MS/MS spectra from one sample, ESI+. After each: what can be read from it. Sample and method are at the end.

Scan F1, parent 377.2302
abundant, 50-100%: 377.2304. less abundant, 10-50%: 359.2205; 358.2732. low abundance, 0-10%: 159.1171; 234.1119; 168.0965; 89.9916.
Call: Tentative composition C20H34NaO5+. Estimated probability 0.80. Eluted at 283 s.
Annotated peaks: 159.1171: C12H15+; 359.2205: C20H32NaO4+ loss of H2O; 377.2304: C20H34NaO5+ (precursor)

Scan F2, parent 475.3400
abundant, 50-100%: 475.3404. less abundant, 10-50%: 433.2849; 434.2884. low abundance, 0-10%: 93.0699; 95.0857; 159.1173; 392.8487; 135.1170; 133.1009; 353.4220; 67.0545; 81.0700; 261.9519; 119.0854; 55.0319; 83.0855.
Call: Tentative composition C29H47O5+. A better scan would help confirm this. Eluted at 283 s.

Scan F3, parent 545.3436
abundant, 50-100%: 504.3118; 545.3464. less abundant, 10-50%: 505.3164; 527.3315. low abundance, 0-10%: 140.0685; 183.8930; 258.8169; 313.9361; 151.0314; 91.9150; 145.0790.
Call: Tentative composition C30H50NaO7+. A better scan would help confirm this. Much of the strong signal is not assigned to this ion. Eluted at 282 s.

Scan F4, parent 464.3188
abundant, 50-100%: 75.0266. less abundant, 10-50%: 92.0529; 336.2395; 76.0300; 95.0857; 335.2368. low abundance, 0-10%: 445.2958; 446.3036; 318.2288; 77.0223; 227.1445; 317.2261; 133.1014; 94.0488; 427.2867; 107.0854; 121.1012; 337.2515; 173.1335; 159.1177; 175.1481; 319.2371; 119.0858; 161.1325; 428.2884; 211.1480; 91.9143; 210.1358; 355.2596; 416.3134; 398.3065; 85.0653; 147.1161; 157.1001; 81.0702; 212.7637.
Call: [M+H-H2O]+ of C27H47NO4S; best candidate, uncertain: CSCCNC(=O)CCC(C)C1CCC2C3C(O)CC4CC(O)CCC4(C)C3CC(O)C12C. Class: Steroids and steroid derivatives. A better scan would help confirm this. Estimated probability 0.54. Eluted at 288 s.
Annotated peaks: 75.0266: C3H7S+; 92.0529: C3H10NS+; 95.0857: C7H11+; 107.0854: C8H11+; 121.1012: C9H13+; 133.1014: C10H13+; 317.2261: C24H29+; 335.2368: C24H31O+; 337.2515: C24H33O+
Ranked candidates for C27H47NO4S [M+H-H2O]+: CSCCNC(=O)CCC(C)C1CCC2C3C(O)CC4CC(O)CCC4(C)C3CC(O)C12C, p=0.54; CSCCNC(=O)CCC(C)C1CCC2C3C(O)C(O)C4CC(O)CCC4(C)C3CCC12C, p=0.08; none of these, p=0.38

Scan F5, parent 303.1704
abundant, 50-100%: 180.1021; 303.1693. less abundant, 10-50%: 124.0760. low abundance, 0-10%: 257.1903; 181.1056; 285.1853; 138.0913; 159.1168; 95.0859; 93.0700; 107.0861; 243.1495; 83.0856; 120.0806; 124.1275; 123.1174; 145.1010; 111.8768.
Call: Tentative composition C17H23N2O3+. Estimated probability 0.53. Eluted at 287 s.
Annotated peaks: 124.0760: C7H10NO+; 180.1021: C10H14NO2+; 303.1693: C17H23N2O3+ (precursor)

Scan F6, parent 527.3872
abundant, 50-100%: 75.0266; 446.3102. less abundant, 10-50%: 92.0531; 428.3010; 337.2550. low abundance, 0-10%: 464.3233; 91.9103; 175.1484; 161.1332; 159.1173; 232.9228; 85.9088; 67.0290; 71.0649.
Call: Tentative composition C29H55N2O4S+. Class: Steroids and steroid derivatives. A better scan would help confirm this. Estimated probability 0.75. Eluted at 286 s.
Annotated peaks: 75.0266: C3H7S+; 92.0531: C3H10NS+; 159.1173: C12H15+; 161.1332: C12H17+; 175.1484: C13H19+; 337.2550: C21H37OS+; 446.3102: C27H44NO2S+ loss of C2H11NO2

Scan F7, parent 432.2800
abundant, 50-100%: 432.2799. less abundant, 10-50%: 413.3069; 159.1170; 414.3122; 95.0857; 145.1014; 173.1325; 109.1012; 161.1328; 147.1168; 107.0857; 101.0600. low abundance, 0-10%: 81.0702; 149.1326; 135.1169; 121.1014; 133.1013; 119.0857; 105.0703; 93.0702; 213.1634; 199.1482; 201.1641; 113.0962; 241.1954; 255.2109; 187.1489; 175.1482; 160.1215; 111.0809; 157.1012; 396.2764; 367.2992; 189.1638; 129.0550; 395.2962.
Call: Tentative composition C24H40NaO5+. The selected precursor is its M+1 isotope peak. Estimated probability 0.88. Eluted at 288 s.

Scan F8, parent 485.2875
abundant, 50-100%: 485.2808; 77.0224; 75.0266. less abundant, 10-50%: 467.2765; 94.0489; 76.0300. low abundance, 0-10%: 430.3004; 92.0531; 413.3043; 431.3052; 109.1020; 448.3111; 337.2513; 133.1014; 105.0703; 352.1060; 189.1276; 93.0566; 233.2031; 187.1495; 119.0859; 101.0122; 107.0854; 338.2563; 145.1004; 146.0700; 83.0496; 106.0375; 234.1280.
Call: Precursor loses H2O to 467.2765. By mass alone: 133.1014 C10H13+, 119.0859 C9H11+, 109.1020 C8H13+, 107.0854 C8H11+, 105.0703 C8H9+. Formula: undetermined. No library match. Eluted at 284 s.

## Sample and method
Organism: Rattus norvegicus
Instrument: Q Exactive
Preparation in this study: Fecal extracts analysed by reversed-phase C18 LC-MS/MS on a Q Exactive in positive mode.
This injection: material: feces; treatment: control diet; setting: normal light-dark cycle
Data set: ONR Primary - Rat - fecal
Accession: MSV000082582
